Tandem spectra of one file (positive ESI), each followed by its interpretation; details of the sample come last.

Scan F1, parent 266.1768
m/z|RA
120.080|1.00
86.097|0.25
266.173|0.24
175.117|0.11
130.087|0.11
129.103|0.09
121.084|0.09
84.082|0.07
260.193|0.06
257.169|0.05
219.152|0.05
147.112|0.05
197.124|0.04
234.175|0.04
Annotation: Small ions: 130.087 C6H12NO2+, 129.103 C6H13N2O+, 86.097 C5H12N+, 84.082 C5H10N+. Often a marker: 86.097 (leucine or isoleucine immonium); isomers are possible. Formula candidates: C15H24NO3+, score 0.42. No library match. Retention 121 s.

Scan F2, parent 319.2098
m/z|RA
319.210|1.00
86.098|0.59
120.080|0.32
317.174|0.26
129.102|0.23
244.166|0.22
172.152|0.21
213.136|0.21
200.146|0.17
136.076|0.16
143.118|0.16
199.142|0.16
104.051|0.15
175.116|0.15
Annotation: Small ions: 143.118 C7H15N2O+, 86.098 C5H12N+. Often a marker: 86.098 (leucine or isoleucine immonium); isomers are possible. No formula scored well. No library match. Retention 125 s.

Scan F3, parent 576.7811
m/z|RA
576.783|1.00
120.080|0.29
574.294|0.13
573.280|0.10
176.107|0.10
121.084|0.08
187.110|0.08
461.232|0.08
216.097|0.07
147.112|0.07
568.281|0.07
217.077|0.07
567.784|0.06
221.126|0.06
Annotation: No formula scored well. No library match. Retention 126 s.

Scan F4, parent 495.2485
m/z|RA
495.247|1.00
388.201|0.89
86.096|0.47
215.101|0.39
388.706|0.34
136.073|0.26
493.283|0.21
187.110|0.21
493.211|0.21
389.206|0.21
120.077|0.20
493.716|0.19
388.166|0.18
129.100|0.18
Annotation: Small ions: 86.096 C5H12N+. Often a marker: 86.096 (leucine or isoleucine immonium); isomers are possible. No formula scored well. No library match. Retention 132 s.

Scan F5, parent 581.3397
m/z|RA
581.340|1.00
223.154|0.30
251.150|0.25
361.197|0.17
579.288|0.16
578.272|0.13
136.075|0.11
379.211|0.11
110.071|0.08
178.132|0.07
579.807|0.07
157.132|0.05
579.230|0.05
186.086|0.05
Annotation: C26H45N8O7+; most likely C26H44N8O7 as [M+H]+. No structure assigned. A better scan would help confirm this. Confidence 0.91. Retention 135 s.
Fragment ions: 581.340 = C26H45N8O7+ (precursor); 186.086 = C7H12N3O3+; 178.132 = C10H16N3+; 136.075 = C8H10NO+; 110.071 = C5H8N3+

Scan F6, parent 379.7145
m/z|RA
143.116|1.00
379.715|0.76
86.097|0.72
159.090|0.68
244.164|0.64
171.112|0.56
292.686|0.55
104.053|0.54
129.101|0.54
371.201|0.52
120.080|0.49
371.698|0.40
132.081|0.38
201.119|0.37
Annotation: Small ions: 86.097 C5H12N+. Often a marker: 86.097 (leucine or isoleucine immonium); isomers are possible. No formula scored well. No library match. Retention 137 s.

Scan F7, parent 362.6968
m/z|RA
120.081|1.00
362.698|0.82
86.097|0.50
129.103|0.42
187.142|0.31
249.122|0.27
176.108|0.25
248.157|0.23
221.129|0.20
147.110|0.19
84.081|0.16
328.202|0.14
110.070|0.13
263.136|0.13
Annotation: Small ions: 120.081 C8H10N+, 86.097 C5H12N+, 84.081 C5H10N+. Often a marker: 120.081 (phenylalanine immonium), 86.097 (leucine or isoleucine immonium), 84.081 (lysine or pipecolate immonium); isomers are possible. No formula scored well. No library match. Retention 138 s.

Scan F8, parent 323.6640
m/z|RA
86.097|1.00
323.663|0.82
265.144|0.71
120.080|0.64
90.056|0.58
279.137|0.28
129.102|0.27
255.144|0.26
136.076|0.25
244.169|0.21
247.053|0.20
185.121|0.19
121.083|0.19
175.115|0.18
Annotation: Small ions: 90.056 C3H8NO2+, 86.097 C5H12N+. Often a marker: 86.097 (leucine or isoleucine immonium); isomers are possible. No formula scored well. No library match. Retention 138 s.

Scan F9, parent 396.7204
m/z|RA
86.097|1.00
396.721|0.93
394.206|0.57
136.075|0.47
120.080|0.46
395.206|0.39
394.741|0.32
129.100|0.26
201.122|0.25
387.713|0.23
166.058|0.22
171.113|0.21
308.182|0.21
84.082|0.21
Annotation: Small ions: 86.097 C5H12N+. Often a marker: 86.097 (leucine or isoleucine immonium); isomers are possible. No formula scored well. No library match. Retention 142 s.

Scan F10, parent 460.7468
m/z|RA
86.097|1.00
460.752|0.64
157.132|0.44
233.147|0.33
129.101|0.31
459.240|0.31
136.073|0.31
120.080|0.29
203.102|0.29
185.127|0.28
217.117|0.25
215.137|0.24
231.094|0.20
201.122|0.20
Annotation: Small ions: 86.097 C5H12N+. Often a marker: 86.097 (leucine or isoleucine immonium); isomers are possible. No formula scored well. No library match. Retention 147 s.

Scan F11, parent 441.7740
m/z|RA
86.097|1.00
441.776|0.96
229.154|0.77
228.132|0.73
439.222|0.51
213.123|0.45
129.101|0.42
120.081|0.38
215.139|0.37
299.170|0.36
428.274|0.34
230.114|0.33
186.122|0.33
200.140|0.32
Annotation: Small ions: 120.081 C8H10N+, 86.097 C5H12N+. Often a marker: 120.081 (phenylalanine immonium), 86.097 (leucine or isoleucine immonium); isomers are possible. No formula scored well. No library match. Retention 148 s.

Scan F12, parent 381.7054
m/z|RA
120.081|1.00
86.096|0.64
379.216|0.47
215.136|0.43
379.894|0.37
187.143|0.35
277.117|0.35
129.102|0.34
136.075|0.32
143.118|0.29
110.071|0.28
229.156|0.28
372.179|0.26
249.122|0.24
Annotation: Small ions: 120.081 C8H10N+, 86.096 C5H12N+. Often a marker: 120.081 (phenylalanine immonium), 86.096 (leucine or isoleucine immonium); isomers are possible. No formula scored well. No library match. Retention 150 s.

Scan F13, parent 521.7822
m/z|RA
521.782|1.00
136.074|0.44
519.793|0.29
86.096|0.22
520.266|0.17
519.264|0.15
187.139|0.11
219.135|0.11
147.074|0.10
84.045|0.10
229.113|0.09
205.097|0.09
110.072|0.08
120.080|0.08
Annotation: Small ions: 86.096 C5H12N+, 84.045 C4H6NO+. Often a marker: 86.096 (leucine or isoleucine immonium), 84.045 (glutamate or glutamine fragment); isomers are possible. No formula scored well. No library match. Retention 160 s.

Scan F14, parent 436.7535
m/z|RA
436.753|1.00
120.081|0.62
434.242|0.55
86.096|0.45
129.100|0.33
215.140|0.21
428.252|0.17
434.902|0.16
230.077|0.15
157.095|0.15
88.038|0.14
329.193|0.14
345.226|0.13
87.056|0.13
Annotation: Small ions: 120.081 C8H10N+, 88.038 C3H6NO2+, 87.056 C3H7N2O+, 86.096 C5H12N+. Often a marker: 120.081 (phenylalanine immonium), 86.096 (leucine or isoleucine immonium); isomers are possible. No formula scored well. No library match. Retention 174 s.

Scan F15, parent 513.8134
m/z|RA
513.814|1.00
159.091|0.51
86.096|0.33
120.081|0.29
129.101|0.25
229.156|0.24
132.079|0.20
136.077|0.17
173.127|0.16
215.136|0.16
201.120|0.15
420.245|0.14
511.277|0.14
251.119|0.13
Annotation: Small ions: 120.081 C8H10N+, 86.096 C5H12N+. Often a marker: 120.081 (phenylalanine immonium), 86.096 (leucine or isoleucine immonium); isomers are possible. No formula scored well. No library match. Retention 174 s.

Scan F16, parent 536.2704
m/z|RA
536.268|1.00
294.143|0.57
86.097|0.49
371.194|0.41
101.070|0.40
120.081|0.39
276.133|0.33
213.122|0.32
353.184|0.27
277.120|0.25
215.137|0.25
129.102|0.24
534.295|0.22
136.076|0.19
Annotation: Best ion formula, uncertain: C25H38N5O8+. Confidence 0.59. Retention 175 s.
Fragment ions: 536.268 = C25H38N5O8+ (precursor); 353.184 = C21H25N2O3+ loss of C4H13N3O5; 294.143 = C14H20N3O4+; 277.120 = C19H17O2+; 276.133 = C14H18N3O3+; 215.137 = C10H19N2O3+; 213.122 = C10H17N2O3+; 136.076 = C8H10NO+; 129.102 = C6H13N2O+; 120.081 = C8H10N+; 101.070 = C4H9N2O+; 86.097 = C5H12N+

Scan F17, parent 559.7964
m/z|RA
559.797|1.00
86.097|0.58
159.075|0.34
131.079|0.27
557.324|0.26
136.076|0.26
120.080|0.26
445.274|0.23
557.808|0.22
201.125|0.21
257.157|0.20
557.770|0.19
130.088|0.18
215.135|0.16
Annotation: Small ions: 86.097 C5H12N+. Often a marker: 86.097 (leucine or isoleucine immonium); isomers are possible. No formula scored well. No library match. Retention 177 s.

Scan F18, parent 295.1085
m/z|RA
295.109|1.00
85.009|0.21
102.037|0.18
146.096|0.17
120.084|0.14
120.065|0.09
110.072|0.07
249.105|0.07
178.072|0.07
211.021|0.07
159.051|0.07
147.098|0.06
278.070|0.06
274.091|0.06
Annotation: The ion is C14H19N2O3S+. A better scan would help confirm this. Retention 179 s.

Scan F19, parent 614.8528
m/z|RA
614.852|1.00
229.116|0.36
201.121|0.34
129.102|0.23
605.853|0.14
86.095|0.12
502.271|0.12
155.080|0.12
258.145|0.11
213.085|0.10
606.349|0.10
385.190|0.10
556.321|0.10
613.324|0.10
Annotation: Small ions: 86.095 C5H12N+. Often a marker: 86.095 (leucine or isoleucine immonium); isomers are possible. No formula scored well. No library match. Retention 189 s.

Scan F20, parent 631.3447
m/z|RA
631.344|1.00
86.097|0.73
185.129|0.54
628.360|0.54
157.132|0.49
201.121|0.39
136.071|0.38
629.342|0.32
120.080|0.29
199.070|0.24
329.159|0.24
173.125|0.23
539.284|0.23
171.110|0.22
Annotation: Best ion formula, uncertain: C34H48N4NaO6+. This ion alone may not settle the call. Confidence 0.64. Retention 203 s.
Fragment ions: 631.344 = C34H48N4NaO6+ (precursor); 171.110 = C6H16N2NaO2+; 157.132 = C8H17N2O+; 120.080 = C8H10N+; 86.097 = C5H12N+

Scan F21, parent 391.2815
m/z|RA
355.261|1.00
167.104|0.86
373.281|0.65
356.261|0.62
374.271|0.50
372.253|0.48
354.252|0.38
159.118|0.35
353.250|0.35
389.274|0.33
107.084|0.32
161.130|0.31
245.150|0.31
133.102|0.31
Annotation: The ion is C24H39O4+. A better scan would help confirm this. Retention 265 s.

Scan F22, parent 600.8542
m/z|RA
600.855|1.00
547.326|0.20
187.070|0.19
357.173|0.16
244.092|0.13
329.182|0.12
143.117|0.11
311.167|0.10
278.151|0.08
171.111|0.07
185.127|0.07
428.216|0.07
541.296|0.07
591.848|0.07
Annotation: No formula scored well. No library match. Retention 267 s.

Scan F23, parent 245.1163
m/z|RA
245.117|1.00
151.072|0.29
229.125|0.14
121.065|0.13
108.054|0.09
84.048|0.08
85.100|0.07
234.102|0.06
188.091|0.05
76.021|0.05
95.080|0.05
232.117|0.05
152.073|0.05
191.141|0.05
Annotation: No formula scored well. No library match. Retention 286 s.

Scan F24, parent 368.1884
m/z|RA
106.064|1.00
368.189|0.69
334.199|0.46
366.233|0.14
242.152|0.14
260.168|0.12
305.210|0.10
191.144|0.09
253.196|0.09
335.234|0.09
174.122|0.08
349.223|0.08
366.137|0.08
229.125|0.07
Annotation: Mass differences fit H2S to 334.199. Formula candidates: C19H30NO4S+, score 0.52. The first would be C19H29NO4S as [M+H]+. Assuming C19H30NO4S+: assigned ions: 334.199 C19H28NO4+, 305.210 C19H29O3+, 260.168 C13H26NO2S+, 253.196 C16H29S+, 242.152 C16H20NO+, 229.125 C12H21O2S+, 191.144 C10H23OS+, 106.064 C7H8N+. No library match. Retention 360 s.

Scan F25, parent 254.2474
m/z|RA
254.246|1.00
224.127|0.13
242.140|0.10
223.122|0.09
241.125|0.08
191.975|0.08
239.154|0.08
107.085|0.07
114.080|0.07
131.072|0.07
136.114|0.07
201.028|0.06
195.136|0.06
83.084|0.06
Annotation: Best ion formula, uncertain: C16H32NO+. Retention 360 s.

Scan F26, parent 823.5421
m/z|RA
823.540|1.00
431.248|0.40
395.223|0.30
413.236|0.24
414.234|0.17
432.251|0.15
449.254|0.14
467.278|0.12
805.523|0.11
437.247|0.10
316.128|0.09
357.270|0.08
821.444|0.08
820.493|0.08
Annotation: No formula scored well. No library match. Retention 371 s.

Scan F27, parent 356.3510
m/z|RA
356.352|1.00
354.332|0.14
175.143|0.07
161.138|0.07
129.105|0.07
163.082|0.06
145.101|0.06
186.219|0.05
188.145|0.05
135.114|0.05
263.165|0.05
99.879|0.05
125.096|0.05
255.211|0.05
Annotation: Best ion formula, uncertain: C22H46NO2+. Retention 385 s.

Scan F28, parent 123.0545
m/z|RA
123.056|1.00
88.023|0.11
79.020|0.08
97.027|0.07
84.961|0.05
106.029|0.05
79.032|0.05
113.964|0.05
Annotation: Best ion formula, uncertain: C6H7N2O+. A better scan would help confirm this. Retention 423 s.

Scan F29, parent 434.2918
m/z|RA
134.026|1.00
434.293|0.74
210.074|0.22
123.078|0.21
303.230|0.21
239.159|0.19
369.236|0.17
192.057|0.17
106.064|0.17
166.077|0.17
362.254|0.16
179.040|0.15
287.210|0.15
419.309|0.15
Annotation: Best ion formula, uncertain: C22H44NO5S+. A better scan would help confirm this. Confidence 0.69. Retention 436 s.
Fragment ions: 434.293 = C22H44NO5S+ (precursor); 303.230 = C20H31O2+ loss of C2H13NO3S; 134.026 = C4H8NO2S+; 106.064 = C7H8N+

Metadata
Source: Mus musculus
MS platform: maXis
Preparation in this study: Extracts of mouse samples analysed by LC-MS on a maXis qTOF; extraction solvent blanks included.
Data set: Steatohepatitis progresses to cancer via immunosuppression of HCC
Keywords: HCC, NAFLD, NASH
Repository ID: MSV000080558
